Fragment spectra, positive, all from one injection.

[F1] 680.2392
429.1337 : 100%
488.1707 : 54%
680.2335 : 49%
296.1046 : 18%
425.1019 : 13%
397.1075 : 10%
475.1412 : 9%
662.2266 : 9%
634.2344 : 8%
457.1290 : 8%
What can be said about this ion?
Ranked ion formulas (unconfirmed): C41H34N3O7+ (score 0.24, explains 90%). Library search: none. tR 3.2 min.

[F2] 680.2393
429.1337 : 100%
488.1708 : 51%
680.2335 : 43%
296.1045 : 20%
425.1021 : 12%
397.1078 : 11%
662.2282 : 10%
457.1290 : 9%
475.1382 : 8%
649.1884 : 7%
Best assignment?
Ranked ion formulas (unconfirmed): C41H34N3O7+ (score 0.28, explains 100%). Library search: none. tR 3.2 min.

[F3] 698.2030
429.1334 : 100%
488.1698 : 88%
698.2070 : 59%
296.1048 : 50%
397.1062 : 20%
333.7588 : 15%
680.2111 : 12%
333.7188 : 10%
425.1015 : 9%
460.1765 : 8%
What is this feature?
Ranked ion formulas (unconfirmed): C41H32NO10+ (score 0.46, explains 67%). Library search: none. tR 3.2 min.

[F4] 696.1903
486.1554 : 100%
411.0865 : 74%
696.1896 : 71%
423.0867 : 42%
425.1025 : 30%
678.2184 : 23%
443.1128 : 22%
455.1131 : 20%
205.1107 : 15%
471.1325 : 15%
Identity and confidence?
Ranked ion formulas (unconfirmed): C34H34NO15+ (score 0.09, explains 81%). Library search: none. tR 3.2 min.

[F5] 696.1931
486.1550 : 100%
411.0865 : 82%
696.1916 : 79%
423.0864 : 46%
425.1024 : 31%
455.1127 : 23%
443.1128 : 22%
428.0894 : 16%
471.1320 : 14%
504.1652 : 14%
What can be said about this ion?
Ranked ion formulas (unconfirmed): C34H34NO15+ (score 0.54, explains 91%). If C34H34NO15+: assigned ions: 504.1652 C28H26NO8+, 486.1550 C28H24NO7+, 455.1127 C27H19O7+, 443.1128 C26H19O7+, 425.1024 C26H17O6+, 423.0864 C26H15O6+, 411.0865 C25H15O6+. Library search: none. tR 3.2 min.

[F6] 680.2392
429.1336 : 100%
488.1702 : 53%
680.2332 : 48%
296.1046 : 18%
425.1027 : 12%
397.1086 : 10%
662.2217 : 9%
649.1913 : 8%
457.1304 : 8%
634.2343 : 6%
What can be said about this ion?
Ranked ion formulas (unconfirmed): C41H34N3O7+ (score 0.09, explains 87%). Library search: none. tR 3.2 min.

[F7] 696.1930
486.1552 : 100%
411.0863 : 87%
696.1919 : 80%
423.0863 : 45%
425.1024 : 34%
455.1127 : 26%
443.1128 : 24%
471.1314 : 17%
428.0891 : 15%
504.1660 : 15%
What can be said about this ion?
Ranked ion formulas (unconfirmed): C34H34NO15+ (score 0.46, explains 93%). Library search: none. tR 3.2 min.

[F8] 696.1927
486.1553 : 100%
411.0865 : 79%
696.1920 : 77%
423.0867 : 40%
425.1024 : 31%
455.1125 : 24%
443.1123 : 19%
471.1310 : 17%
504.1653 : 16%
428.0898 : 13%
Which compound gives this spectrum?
Ranked ion formulas (unconfirmed): C34H34NO15+ (score 0.53, explains 90%). If C34H34NO15+: fragment formulas: 504.1653 C28H26NO8+, 486.1553 C28H24NO7+, 471.1310 C24H23O10+, 455.1125 C27H19O7+, 443.1123 C26H19O7+, 425.1024 C26H17O6+, 423.0867 C26H15O6+, 411.0865 C25H15O6+. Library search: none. tR 3.2 min.

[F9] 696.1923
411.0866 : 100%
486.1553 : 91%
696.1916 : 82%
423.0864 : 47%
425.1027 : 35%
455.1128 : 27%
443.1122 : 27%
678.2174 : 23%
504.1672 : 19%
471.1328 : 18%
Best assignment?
Ranked ion formulas (unconfirmed): C34H34NO15+ (score 0.66, explains 91%). If C34H34NO15+: assigned ions: 504.1672 C28H26NO8+, 486.1553 C28H24NO7+, 455.1128 C27H19O7+, 443.1122 C26H19O7+, 425.1027 C26H17O6+, 423.0864 C26H15O6+, 411.0866 C25H15O6+. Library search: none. tR 3.3 min.

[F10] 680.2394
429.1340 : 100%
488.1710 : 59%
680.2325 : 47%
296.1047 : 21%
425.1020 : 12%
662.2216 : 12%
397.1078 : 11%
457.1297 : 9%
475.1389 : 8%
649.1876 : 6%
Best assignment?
Ranked ion formulas (unconfirmed): C41H34N3O7+ (score 0.11, explains 88%). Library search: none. tR 3.3 min.

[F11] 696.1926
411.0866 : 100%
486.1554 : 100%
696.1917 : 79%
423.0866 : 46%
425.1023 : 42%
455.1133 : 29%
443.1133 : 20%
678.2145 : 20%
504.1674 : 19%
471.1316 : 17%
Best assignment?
Ranked ion formulas (unconfirmed): C34H34NO15+ (score 0.58, explains 95%). If C34H34NO15+: fragments: 504.1674 C28H26NO8+, 486.1554 C28H24NO7+, 455.1133 C27H19O7+, 443.1133 C26H19O7+, 425.1023 C26H17O6+, 423.0866 C26H15O6+, 411.0866 C25H15O6+. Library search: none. tR 3.3 min.

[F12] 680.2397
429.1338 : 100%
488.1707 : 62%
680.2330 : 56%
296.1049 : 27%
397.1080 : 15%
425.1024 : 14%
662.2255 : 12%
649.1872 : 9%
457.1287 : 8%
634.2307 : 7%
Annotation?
Ranked ion formulas (unconfirmed): C32H44NO11P2+ (score 0.87, explains 97%). The first would be C32H43NO11P2 as [M+H]+. If C32H44NO11P2+: main product ions: 662.2255 C32H42NO10P2+, 634.2307 C31H42NO9P2+, 296.1049 C14H19NO4P+. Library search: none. tR 3.3 min.

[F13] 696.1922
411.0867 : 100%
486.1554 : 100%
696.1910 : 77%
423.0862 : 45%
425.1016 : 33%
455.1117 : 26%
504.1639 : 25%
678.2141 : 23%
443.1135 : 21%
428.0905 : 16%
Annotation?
Ranked ion formulas (unconfirmed): C34H34NO15+ (score 0.43, explains 91%). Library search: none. tR 3.3 min.

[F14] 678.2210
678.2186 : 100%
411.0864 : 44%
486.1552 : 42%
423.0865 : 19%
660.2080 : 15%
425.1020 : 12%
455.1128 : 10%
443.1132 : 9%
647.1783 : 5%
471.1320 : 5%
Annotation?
Precursor loses CH5N to 647.1783. Ranked ion formulas (unconfirmed): C35H36NO13+ (score 0.34, explains 96%). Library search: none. tR 3.3 min.

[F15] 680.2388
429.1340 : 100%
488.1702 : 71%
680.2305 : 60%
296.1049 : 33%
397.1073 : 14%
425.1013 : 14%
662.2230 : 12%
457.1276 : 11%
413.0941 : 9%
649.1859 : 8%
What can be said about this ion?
Ranked ion formulas (unconfirmed): C41H34N3O7+ (score 0.13, explains 92%). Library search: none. tR 3.3 min.

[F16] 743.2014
383.0951 : 100% = C15H20NaO10+
185.0423 : 27% = C6H10NaO5+
221.0425 : 16% = C9H10NaO5+
188.0708 : 5%
205.0974 : 2%
Identity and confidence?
Ion formula probably C30H40NaO20+. tR 3.3 min.

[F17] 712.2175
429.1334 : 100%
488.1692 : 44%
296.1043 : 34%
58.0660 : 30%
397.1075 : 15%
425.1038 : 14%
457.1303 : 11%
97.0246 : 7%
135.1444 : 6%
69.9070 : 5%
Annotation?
Ranked ion formulas (unconfirmed): C42H34NO10+ (score 0.52, explains 84%). The first would be C42H33NO10 as [M+H]+. If C42H34NO10+: peaks explained: 488.1692 C28H26NO7+, 457.1303 C27H21O7+, 429.1334 C26H21O6+, 425.1038 C26H17O6+, 397.1075 C25H17O5+, 58.0660 C3H8N+. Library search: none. tR 3.3 min.

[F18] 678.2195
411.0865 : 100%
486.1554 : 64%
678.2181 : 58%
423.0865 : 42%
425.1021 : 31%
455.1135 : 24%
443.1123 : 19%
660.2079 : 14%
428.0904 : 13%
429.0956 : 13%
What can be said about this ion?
Precursor loses H2O to 660.2079. Ranked ion formulas (unconfirmed): C35H36NO13+ (score 0.62, explains 97%). The first would be C35H35NO13 as [M+H]+. If C35H36NO13+: peaks explained: 660.2079 C35H34NO12+, 486.1554 C28H24NO7+, 455.1135 C27H19O7+, 443.1123 C26H19O7+, 429.0956 C25H17O7+, 425.1021 C26H17O6+, 423.0865 C26H15O6+, 411.0865 C25H15O6+. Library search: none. tR 3.3 min.

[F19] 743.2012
383.0950 : 100% = C15H20NaO10+
185.0422 : 26% = C6H10NaO5+
221.0422 : 14% = C9H10NaO5+
What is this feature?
Ion formula probably C30H40NaO20+. tR 3.3 min.

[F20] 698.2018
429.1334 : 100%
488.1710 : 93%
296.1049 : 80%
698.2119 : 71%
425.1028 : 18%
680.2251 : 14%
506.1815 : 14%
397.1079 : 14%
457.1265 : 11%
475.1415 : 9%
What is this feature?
Ranked ion formulas (unconfirmed): C41H32NO10+ (score 0.52, explains 81%). The first would be C41H31NO10 as [M+H]+. If C41H32NO10+: fragment formulas: 457.1265 C27H21O7+, 429.1334 C26H21O6+, 425.1028 C26H17O6+, 397.1079 C25H17O5+. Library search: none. tR 3.4 min.

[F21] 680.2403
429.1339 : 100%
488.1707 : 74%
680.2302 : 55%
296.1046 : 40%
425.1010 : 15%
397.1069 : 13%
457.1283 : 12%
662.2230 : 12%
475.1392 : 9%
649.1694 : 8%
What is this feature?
Ranked ion formulas (unconfirmed): C41H34N3O7+ (score 0.21, explains 84%). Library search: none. tR 3.4 min.

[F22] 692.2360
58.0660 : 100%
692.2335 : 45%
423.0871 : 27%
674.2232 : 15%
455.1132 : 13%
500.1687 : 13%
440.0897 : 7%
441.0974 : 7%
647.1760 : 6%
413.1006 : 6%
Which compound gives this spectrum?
Fragments with one fitting formula: 58.0660 C3H8N+. Ranked ion formulas (unconfirmed): C36H38NO13+ (score 0.33, explains 92%). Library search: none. tR 3.4 min.

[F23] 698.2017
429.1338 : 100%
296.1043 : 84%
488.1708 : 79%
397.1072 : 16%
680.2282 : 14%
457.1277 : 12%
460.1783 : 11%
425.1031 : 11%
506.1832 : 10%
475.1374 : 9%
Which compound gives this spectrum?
Ranked ion formulas (unconfirmed): C41H32NO10+ (score 0.46, explains 89%). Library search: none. tR 3.4 min.

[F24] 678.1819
411.0867 : 100%
486.1552 : 76%
423.0866 : 45%
425.1024 : 36%
455.1126 : 27% = C19H23N2O9S+
443.1128 : 25%
660.2088 : 23%
647.1425 : 17% = C25H31N2O16S+ (loss of CH5N)
587.1170 : 15% = C23H27N2O14S+ (loss of C3H9NO2)
603.1123 : 12% = C23H27N2O15S+ (loss of C3H9NO)
Which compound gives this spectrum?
Ion formula probably C26H36N3O16S+. Another ion of the same compound would help confirm this. tR 3.4 min.

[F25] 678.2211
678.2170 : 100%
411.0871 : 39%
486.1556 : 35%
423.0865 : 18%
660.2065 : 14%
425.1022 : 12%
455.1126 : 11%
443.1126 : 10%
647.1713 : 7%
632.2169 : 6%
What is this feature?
Precursor loses CH2O2 to 632.2169. Ranked ion formulas (unconfirmed): C26H41NNaO18+ (score 0.11, explains 89%). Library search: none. tR 3.4 min.

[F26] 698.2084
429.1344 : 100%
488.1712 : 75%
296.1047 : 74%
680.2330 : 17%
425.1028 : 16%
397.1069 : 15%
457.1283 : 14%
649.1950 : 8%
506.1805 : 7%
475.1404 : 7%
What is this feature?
Ranked ion formulas (unconfirmed): C34H36NO15+ (score 0.68, explains 85%). If C34H36NO15+: fragments: 506.1805 C28H28NO8+, 488.1712 C28H26NO7+, 475.1404 C27H23O8+, 457.1283 C27H21O7+, 429.1344 C26H21O6+, 425.1028 C26H17O6+, 397.1069 C25H17O5+. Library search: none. tR 3.4 min.

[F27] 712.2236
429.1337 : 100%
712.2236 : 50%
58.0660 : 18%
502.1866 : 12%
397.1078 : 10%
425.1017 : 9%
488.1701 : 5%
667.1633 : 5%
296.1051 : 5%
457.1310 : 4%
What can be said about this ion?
Ranked ion formulas (unconfirmed): C35H38NO15+ (score 0.56, explains 90%). If C35H38NO15+: peaks explained: 502.1866 C29H28NO7+, 488.1701 C28H26NO7+, 429.1337 C26H21O6+, 425.1017 C26H17O6+, 397.1078 C25H17O5+. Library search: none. tR 3.4 min.

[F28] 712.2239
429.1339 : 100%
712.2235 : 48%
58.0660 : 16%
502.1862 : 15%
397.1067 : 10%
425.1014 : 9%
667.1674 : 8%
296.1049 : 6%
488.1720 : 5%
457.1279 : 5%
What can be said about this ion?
Ranked ion formulas (unconfirmed): C35H38NO15+ (score 0.61, explains 95%). If C35H38NO15+: fragments: 667.1674 C33H31O15+, 502.1862 C29H28NO7+, 488.1720 C28H26NO7+, 457.1279 C27H21O7+, 429.1339 C26H21O6+, 425.1014 C26H17O6+, 397.1067 C25H17O5+. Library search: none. tR 3.4 min.

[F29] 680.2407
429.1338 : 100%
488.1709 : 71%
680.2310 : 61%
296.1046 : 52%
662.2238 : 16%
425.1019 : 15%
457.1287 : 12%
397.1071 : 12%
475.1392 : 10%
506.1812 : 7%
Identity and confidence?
No confident formula. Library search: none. tR 3.4 min.

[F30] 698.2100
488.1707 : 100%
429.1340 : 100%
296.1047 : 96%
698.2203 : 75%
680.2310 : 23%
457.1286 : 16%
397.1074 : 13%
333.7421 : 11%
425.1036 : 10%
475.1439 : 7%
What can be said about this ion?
Ranked ion formulas (unconfirmed): C34H36NO15+ (score 0.20, explains 71%). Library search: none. tR 3.4 min.

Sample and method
Organism or sample type: Berberis aquifolium
Mass spectrometer: Orbitrap Fusion
Sample: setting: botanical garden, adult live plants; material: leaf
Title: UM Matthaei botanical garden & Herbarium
Keywords: Plant peptides
